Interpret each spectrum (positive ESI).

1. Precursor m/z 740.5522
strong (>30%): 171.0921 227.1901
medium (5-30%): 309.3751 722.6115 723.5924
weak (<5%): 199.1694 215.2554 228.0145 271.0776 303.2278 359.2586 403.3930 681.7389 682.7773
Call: Best ion formula, uncertain: C38H78NO12+. This scan alone may not settle the call. Retention 26.1 min.

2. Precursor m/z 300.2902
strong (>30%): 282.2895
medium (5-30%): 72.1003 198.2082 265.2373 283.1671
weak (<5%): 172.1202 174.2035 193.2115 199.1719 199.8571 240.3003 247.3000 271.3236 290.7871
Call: Ion formula C18H38NO2+; adduct and structure open. This scan alone may not settle the call. Retention 26.4 min.

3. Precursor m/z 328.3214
strong (>30%): 267.2679 [C18H35O+] 310.3104 [C20H40NO+] 328.3222 [C20H42NO2+ (precursor)]
medium (5-30%): 97.1013 [C7H13+] 184.1694 [C11H22NO+] 215.1292 226.2162 [C14H28NO+] 240.2319 [C15H30NO+] 254.2471 [C16H32NO+] 268.2992 [C18H38N+] 282.3152 [C19H40N+] 286.3101 [C18H40NO+] 298.3106 [C19H40NO+] 300.3263 [C19H42NO+]
Call: [M+H]+ of C20H41NO2; a weak lead is NAE 18:0, CCCCCCCCCCCCCCCCCC(=O)NCCO or something close to it. Retention 26.4 min.
Ranked candidates for C20H41NO2 [M+H]+: NAE 18:0, CCCCCCCCCCCCCCCCCC(=O)NCCO (17%); N-(hydroxymethyl)-N-methyloctadecanamide, CCCCCCCCCCCCCCCCCC(=O)N(C)CO (7%); none of these (76%)

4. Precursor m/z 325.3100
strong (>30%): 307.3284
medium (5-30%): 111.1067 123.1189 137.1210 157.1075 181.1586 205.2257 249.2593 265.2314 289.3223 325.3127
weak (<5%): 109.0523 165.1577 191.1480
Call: Ion formula C21H41O2+; adduct and structure open. This scan alone may not settle the call. Some main peaks are unassigned, so the spectrum may be mixed. Retention 26.4 min.

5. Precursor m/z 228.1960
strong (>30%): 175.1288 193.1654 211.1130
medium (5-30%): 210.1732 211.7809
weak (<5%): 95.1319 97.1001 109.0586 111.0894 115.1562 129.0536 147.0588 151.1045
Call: Best ion formula, uncertain: C13H26NO2+. Some main peaks are unassigned, so the spectrum may be mixed. Retention 26.4 min.

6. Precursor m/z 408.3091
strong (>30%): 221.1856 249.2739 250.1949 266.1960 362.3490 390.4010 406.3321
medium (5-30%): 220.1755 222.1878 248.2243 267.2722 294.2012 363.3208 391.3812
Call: Best ion formula, uncertain: C24H42NO4+. This scan alone may not settle the call. Some main peaks are unassigned, so the spectrum may be mixed. Retention 26.5 min.

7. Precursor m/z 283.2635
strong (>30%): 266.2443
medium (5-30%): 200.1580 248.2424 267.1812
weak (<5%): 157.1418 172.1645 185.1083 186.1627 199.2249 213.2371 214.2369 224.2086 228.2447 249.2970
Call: Ion formula C18H35O2+; adduct and structure open. This scan alone may not settle the call. Some main peaks are unassigned, so the spectrum may be mixed. Retention 26.5 min.

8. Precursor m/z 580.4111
strong (>30%): 496.3523 [C30H46N3O3+]
medium (5-30%): 440.2906 [C26H38N3O3+] 580.4102 [C35H54N3O4+ (precursor)]
weak (<5%): 412.2957 478.3420 524.3478 562.3993
Call: Best ion formula, uncertain: C35H54N3O4+. Retention 26.6 min.

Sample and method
Species: Homo sapiens
Mass spectrometer: LTQ Orbitrap Velos
Method: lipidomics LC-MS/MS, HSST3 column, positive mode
Treatment: icMERS-CoV infection
Time: 12 h
Material: primary lung fibroblasts
Title: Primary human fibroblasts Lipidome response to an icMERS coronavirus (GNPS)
